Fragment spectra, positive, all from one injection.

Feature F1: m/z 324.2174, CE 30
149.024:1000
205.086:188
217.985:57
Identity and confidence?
Tentative composition C18H30NO4+. Class: Benzene and substituted derivatives. tR 6.6 min.
Structure candidates for C18H26O4 [M+NH4]+, most likely first: CCC(C)COC(=O)c1ccccc1C(=O)OCC(C)CC: 4% | Diisopentyl phthalate, CC(C)CCOC(=O)c1ccccc1C(=O)OCCC(C)C: 3% | Dipentyl phthalate, CCCCCOC(=O)c1ccccc1C(=O)OCCCCC: 3% | something else: 90%
Fragment ions: 149.024 C8H5O3+

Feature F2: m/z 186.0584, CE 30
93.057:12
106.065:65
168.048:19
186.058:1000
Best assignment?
Tentative composition C8H12NO2S+. The call may need more than this one scan. tR 6.6 min.
Fragment ions: 186.058 C8H12NO2S+ (precursor) | 168.048 C8H10NOS+ loss of H2O | 106.065 C7H8N+ loss of CH4O2S | 93.057 C6H7N+•

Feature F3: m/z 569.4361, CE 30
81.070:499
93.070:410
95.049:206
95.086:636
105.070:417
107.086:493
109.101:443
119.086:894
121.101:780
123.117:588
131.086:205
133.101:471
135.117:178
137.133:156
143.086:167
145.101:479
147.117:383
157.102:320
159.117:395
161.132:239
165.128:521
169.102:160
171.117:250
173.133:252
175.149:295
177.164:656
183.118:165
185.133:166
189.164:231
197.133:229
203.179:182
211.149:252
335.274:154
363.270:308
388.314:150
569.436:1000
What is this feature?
Tentatively Zeaxanthin, CC(C=CC=C(C)C=CC1=C(C)CC(O)CC1(C)C)=CC=CC=C(C)C=CC=C(C)C=CC1=C(C)CC(O)CC1(C)C or a related isomer (C40H56O2, [M+H]+). Class: Prenol lipids. tR 6.6 min.
Structure candidates for C40H56O2 [M+H]+, most likely first: Zeaxanthin, CC(C=CC=C(C)C=CC1=C(C)CC(O)CC1(C)C)=CC=CC=C(C)C=CC=C(C)C=CC1=C(C)CC(O)CC1(C)C: 30% | something else: 70%
Fragment ions: 569.436 C40H57O2+ (precursor) | 388.314 C29H40+• | 363.270 C26H35O+ | 335.274 C25H35+ | 211.149 C16H19+ | 203.179 C15H23+ | 197.133 C15H17+ | 189.164 C14H21+ | 185.133 C14H17+ | 183.118 C14H15+ | 177.164 C13H21+ | 175.149 C13H19+ | 173.133 C13H17+ | 171.117 C13H15+ | 169.102 C13H13+ | 165.128 C11H17O+ | 161.132 C12H17+ | 159.117 C12H15+ | 157.102 C12H13+ | 147.117 C11H15+ | 145.101 C11H13+ | 143.086 C11H11+ | 137.133 C10H17+ | 135.117 C10H15+ | 133.101 C10H13+ | 131.086 C10H11+ | 123.117 C9H15+ | 119.086 C9H11+ | 109.101 C8H13+ | 107.086 C8H11+ | 105.070 C8H9+ | 95.086 C7H11+ | 95.049 C6H7O+ | 93.070 C7H9+ | 81.070 C6H9+

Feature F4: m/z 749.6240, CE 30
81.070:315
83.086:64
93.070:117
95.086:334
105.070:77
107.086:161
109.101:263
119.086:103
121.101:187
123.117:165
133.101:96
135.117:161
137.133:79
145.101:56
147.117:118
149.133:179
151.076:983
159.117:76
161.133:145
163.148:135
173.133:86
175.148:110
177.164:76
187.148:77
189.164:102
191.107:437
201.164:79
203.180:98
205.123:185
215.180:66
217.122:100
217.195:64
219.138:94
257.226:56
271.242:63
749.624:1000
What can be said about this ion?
Tentative composition C53H81O2+. Class: Prenol lipids. tR 6.6 min.
Structure candidates for C53H80O2 [M+H]+, most likely first: Plastoquinone, CC(C)=CCCC(C)=CCCC(C)=CCCC(C)=CCCC(C)=CCCC(C)=CCCC(C)=CCCC(C)=CCCC(C)=CCC1=CC(=O)C(C)=C(C)C1=O: 23% | CC(C)=CCCC(C)=CCCC(C)=CCCC(C)=CCCC(C)=CCCC=C(C)CCC(C)=CCCC(C)=CCCC(C)=CCC1=CC(=O)C(C)=C(C)C1=O: 4% | something else: 73%
Fragment ions: 749.624 C53H81O2+ (precursor) | 271.242 C20H31+ | 257.226 C19H29+ | 219.138 C14H19O2+ | 217.195 C16H25+ | 217.122 C14H17O2+ | 215.180 C16H23+ | 205.123 C13H17O2+ | 203.180 C15H23+ | 201.164 C15H21+ | 191.107 C12H15O2+ | 189.164 C14H21+ | 187.148 C14H19+ | 177.164 C13H21+ | 175.148 C13H19+ | 173.133 C13H17+ | 163.148 C12H19+ | 161.133 C12H17+ | 159.117 C12H15+ | 151.076 C9H11O2+ | 149.133 C11H17+ | 147.117 C11H15+ | 145.101 C11H13+ | 137.133 C10H17+ | 135.117 C10H15+ | 133.101 C10H13+ | 123.117 C9H15+ | 119.086 C9H11+ | 109.101 C8H13+ | 107.086 C8H11+ | 105.070 C8H9+ | 95.086 C7H11+ | 93.070 C7H9+ | 83.086 C6H11+ | 81.070 C6H9+

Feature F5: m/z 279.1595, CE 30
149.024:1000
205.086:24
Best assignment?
Tentatively Dibutyl phthalate, CCCCOC(=O)c1ccccc1C(=O)OCCCC or a related isomer (C16H22O4, [M+H]+). tR 6.6 min.
Structure candidates for C16H22O4 [M+H]+, most likely first: Dibutyl phthalate, CCCCOC(=O)c1ccccc1C(=O)OCCCC: 44% | Diisobutyl phthalate, CC(C)COC(=O)c1ccccc1C(=O)OCC(C)C: 7% | Octyl hydrogen phthalate, CCCCCCCCOC(=O)c1ccccc1C(=O)O: 5% | MEHP, CCCCC(CC)COC(=O)c1ccccc1C(=O)O: 4% | something else: 40%
Fragment ions: 149.024 C8H5O3+

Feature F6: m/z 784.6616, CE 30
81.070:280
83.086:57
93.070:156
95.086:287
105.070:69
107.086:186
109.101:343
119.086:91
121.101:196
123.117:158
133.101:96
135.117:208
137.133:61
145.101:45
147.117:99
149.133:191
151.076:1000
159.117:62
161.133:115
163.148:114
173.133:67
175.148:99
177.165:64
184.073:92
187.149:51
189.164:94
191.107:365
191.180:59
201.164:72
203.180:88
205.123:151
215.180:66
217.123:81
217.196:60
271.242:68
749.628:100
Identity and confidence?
Tentative composition C53H86NO3+. tR 6.6 min.
Fragment ions: 271.242 C20H31+ | 217.196 C16H25+ | 217.123 C14H17O2+ | 215.180 C16H23+ | 205.123 C13H17O2+ | 203.180 C15H23+ | 201.164 C15H21+ | 191.180 C14H23+ | 191.107 C12H15O2+ | 189.164 C14H21+ | 187.149 C14H19+ | 177.165 C13H21+ | 175.148 C13H19+ | 173.133 C13H17+ | 163.148 C12H19+ | 161.133 C12H17+ | 159.117 C12H15+ | 151.076 C9H11O2+ | 149.133 C11H17+ | 147.117 C11H15+ | 145.101 C11H13+ | 137.133 C10H17+ | 135.117 C10H15+ | 133.101 C10H13+ | 123.117 C9H15+ | 119.086 C9H11+ | 109.101 C8H13+ | 107.086 C8H11+ | 105.070 C8H9+ | 95.086 C7H11+ | 93.070 C7H9+ | 83.086 C6H11+ | 81.070 C6H9+

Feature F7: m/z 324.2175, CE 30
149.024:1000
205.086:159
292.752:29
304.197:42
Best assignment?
Likely Dipentyl phthalate, CCCCCOC(=O)c1ccccc1C(=O)OCCCCC or a close isomer (C18H26O4, [M+NH4]+). tR 6.6 min.
Fragment ions: 149.024 C8H5O3+

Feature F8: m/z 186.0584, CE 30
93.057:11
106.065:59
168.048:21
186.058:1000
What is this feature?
Tentative composition C8H12NO2S+. The call may need more than this one scan. tR 6.6 min.
Fragment ions: 186.058 C8H12NO2S+ (precursor) | 168.048 C8H10NOS+ loss of H2O | 106.065 C7H8N+ loss of CH4O2S | 93.057 C6H7N+•

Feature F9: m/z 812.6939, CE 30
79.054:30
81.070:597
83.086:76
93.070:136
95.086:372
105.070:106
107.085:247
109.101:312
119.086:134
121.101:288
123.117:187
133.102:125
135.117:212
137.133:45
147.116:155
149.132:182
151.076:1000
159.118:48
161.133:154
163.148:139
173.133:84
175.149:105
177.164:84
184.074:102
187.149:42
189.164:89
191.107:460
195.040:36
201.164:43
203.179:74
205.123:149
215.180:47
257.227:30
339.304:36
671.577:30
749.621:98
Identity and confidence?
By mass alone: 173.133 C13H17+, 163.148 C12H19+, 161.133 C12H17+, 151.076 C9H11O2+, 149.132 C11H17+, 135.117 C10H15+, 133.102 C10H13+, 123.117 C9H15+, 119.086 C9H11+, 109.101 C8H13+, 107.085 C8H11+, 105.070 C8H9+, 95.086 C7H11+, 93.070 C7H9+, 83.086 C6H11+, 81.070 C6H9+. Formula: undetermined. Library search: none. tR 6.7 min.

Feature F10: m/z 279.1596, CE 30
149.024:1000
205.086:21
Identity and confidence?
Tentatively Dibutyl phthalate, CCCCOC(=O)c1ccccc1C(=O)OCCCC or a related isomer (C16H22O4, [M+H]+). tR 6.7 min.
Structure candidates for C16H22O4 [M+H]+, most likely first: Dibutyl phthalate, CCCCOC(=O)c1ccccc1C(=O)OCCCC: 44% | Diisobutyl phthalate, CC(C)COC(=O)c1ccccc1C(=O)OCC(C)C: 7% | Octyl hydrogen phthalate, CCCCCCCCOC(=O)c1ccccc1C(=O)O: 5% | MEHP, CCCCC(CC)COC(=O)c1ccccc1C(=O)O: 4% | something else: 40%
Fragment ions: 149.024 C8H5O3+

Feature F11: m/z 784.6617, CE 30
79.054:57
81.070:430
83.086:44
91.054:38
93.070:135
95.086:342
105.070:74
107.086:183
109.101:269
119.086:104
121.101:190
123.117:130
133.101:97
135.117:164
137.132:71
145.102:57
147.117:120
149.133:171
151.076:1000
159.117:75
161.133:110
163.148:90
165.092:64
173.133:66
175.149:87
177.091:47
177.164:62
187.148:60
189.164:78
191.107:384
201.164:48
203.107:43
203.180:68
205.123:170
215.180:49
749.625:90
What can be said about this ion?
Tentative composition C53H86NO3+. tR 6.7 min.
Fragment ions: 749.625 C53H81O2+ loss of H2O + NH3 | 215.180 C16H23+ | 205.123 C13H17O2+ | 203.180 C15H23+ | 203.107 C13H15O2+ | 201.164 C15H21+ | 191.107 C12H15O2+ | 189.164 C14H21+ | 187.148 C14H19+ | 177.164 C13H21+ | 177.091 C11H13O2+ | 175.149 C13H19+ | 173.133 C13H17+ | 165.092 C10H13O2+ | 163.148 C12H19+ | 161.133 C12H17+ | 159.117 C12H15+ | 151.076 C9H11O2+ | 149.133 C11H17+ | 147.117 C11H15+ | 145.102 C11H13+ | 137.132 C10H17+ | 135.117 C10H15+ | 133.101 C10H13+ | 123.117 C9H15+ | 119.086 C9H11+ | 109.101 C8H13+ | 107.086 C8H11+ | 105.070 C8H9+ | 95.086 C7H11+ | 93.070 C7H9+ | 83.086 C6H11+ | 81.070 C6H9+ | 79.054 C6H7+

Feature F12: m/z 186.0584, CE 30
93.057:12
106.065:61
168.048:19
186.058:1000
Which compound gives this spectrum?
Tentative composition C8H12NO2S+. The call may need more than this one scan. tR 6.7 min.
Fragment ions: 186.058 C8H12NO2S+ (precursor) | 168.048 C8H10NOS+ loss of H2O | 106.065 C7H8N+ loss of CH4O2S | 93.057 C6H7N+•

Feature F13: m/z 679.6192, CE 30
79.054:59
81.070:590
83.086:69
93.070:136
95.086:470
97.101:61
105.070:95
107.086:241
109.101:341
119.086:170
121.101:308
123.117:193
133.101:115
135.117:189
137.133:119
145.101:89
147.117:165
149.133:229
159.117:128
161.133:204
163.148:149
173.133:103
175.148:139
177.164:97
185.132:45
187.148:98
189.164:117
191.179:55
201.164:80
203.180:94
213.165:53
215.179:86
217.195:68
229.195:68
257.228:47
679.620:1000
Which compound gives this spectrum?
Tentative formulas, best first: C50H79+, score 0.81. If right, neutral C50H78, [M+H]+. Assuming C50H79+: fragment formulas: 229.195 C17H25+, 217.195 C16H25+, 215.179 C16H23+, 213.165 C16H21+, 203.180 C15H23+, 201.164 C15H21+, 191.179 C14H23+, 189.164 C14H21+, 187.148 C14H19+, 185.132 C14H17+, 177.164 C13H21+, 175.148 C13H19+, 173.133 C13H17+, 163.148 C12H19+, 161.133 C12H17+, 159.117 C12H15+, 149.133 C11H17+, 147.117 C11H15+, 145.101 C11H13+, 137.133 C10H17+, 135.117 C10H15+, 133.101 C10H13+, 123.117 C9H15+, 119.086 C9H11+, 109.101 C8H13+, 107.086 C8H11+, 105.070 C8H9+, 97.101 C7H13+, 95.086 C7H11+, 93.070 C7H9+, 83.086 C6H11+, 81.070 C6H9+, 79.054 C6H7+. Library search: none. tR 6.7 min.

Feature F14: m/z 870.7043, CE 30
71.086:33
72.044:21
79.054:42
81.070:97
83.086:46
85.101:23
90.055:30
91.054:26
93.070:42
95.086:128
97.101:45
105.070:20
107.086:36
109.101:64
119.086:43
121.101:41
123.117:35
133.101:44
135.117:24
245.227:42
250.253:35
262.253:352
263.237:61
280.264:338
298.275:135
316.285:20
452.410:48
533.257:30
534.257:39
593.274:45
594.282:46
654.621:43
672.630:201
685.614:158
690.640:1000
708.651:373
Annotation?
Tentatively the lipid HexCer 44:2;O4 (C50H95NO10, [M+H]+). tR 6.7 min.
Fragment ions: 708.651 C44H86NO5+ | 690.640 C44H84NO4+ | 672.630 C44H82NO3+ | 452.410 C28H54NO3+ | 298.275 C18H36NO2+ | 280.264 C18H34NO+ | 263.237 C18H31O+ | 262.253 C18H32N+ | 245.227 C18H29+ | 133.101 C10H13+ | 119.086 C9H11+ | 109.101 C8H13+ | 97.101 C7H13+ | 95.086 C7H11+ | 93.070 C7H9+ | 83.086 C6H11+ | 81.070 C6H9+ | 79.054 C6H7+

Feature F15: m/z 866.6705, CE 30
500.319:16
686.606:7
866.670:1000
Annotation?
Likely formula C48H93NO10 ([M+Na]+, ion C48H93NNaO10+). Class: Sphingolipids. tR 6.7 min.
Fragment ions: 866.670 C48H93NNaO10+ (precursor) | 686.606 C42H81NNaO4+ | 500.319 C24H47NNaO8+

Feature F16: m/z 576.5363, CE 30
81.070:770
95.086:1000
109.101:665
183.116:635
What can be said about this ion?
Tentative composition C37H70NO3+. tR 6.7 min.
Structure candidates for C37H66O3 [M+NH4]+, most likely first: Epomusenin A, CCCCCCCCCCCCC=CCCC1OC1CCCCCCCCCCCCCCC1=CC(C)OC1=O: 11% | CCCCCCCCCCCCCCC=CCCC1OC1CCCCCCCCCCCCC1=CC(C)OC1=O: 4% | something else: 85%
Fragment ions: 183.116 C14H15+ | 109.101 C8H13+ | 95.086 C7H11+ | 81.070 C6H9+

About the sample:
Organism or sample type: Arabidopsis thaliana
Mass spectrometer: Thermo Q Exactive HF hybrid Orbitrap
Material: plant tissue
Method: lipidomics, CSH C18, positive mode
Study: Arabidopsis Nit1 knockout metabolomics
